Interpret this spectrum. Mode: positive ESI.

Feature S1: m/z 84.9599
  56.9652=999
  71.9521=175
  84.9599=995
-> Likely inorganic or metal-containing ion. A better scan would help confirm this. Estimated probability 0.78. Eluted at 12.0 min. CE 30.

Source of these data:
Organism or sample type: Homo sapiens
Acquired on: Thermo Q Exactive Plus Orbitrap
Material: jejunum lumen supernatant
Time: time point 1
Method: HILIC, positive mode
This injection: factor: Time point 1
Dataset: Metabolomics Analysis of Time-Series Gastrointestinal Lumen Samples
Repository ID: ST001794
